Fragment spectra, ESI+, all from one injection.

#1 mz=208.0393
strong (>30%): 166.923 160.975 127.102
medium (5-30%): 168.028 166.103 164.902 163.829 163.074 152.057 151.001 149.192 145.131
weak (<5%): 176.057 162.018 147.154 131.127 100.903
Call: Reads as inorganic or metal-containing ion. A better scan would help confirm this. (p = 0.78). Retention time: 782 s.

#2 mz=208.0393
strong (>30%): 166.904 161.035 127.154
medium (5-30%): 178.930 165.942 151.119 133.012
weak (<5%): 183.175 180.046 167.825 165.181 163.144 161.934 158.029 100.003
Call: Reads as inorganic or metal-containing ion. A better scan would help confirm this. (p = 0.78). Retention time: 807 s.

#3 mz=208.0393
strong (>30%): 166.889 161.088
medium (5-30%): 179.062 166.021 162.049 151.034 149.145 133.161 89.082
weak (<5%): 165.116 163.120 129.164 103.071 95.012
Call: Reads as inorganic or metal-containing ion. A better scan would help confirm this. (p = 0.78). Retention time: 847 s.

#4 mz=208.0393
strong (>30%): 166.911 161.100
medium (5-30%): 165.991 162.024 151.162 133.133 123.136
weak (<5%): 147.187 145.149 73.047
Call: Reads as inorganic or metal-containing ion. A better scan would help confirm this. (p = 0.76). Retention time: 880 s.

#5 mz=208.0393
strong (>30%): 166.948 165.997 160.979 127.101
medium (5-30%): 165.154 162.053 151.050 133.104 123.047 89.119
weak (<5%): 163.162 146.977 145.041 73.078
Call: Reads as inorganic or metal-containing ion. A better scan would help confirm this. (p = 0.78). Retention time: 920 s.

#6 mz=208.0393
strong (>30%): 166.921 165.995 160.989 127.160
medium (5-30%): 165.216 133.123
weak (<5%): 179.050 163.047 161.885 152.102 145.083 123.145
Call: Reads as inorganic or metal-containing ion. A better scan would help confirm this. (p = 0.78). Retention time: 989 s.

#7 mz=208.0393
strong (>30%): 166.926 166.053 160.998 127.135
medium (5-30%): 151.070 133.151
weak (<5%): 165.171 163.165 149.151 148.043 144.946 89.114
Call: Reads as inorganic or metal-containing ion. A better scan would help confirm this. (p = 0.75). Retention time: 1009 s.

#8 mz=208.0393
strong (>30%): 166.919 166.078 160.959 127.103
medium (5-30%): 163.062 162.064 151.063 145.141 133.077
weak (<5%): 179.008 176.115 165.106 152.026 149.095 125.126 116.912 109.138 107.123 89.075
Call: Reads as inorganic or metal-containing ion. A better scan would help confirm this. (p = 0.78). Retention time: 1039 s.

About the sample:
Species: Thalassiosira pseudonana
Instrument: Thermo Scientific LTQ FT Ultra
Preparation in this study: Extracts reconstituted in 90:10 water:acetonitrile; reverse-phase Synergi Fusion-RP column; LTQ FT Ultra, ESI positive, m/z 100-1000.
Study design: The study characterizes dissolved organic matter produced by the diatom Thalassiosira pseudonana using untargeted metabolomics. It profiles both intracellular (endo) and extracellular (exo) metabolites.
This injection: method: reverse phase LC, LTQ FT Ultra, ESI positive; extract: 90:10 water:acetonitrile
Dataset: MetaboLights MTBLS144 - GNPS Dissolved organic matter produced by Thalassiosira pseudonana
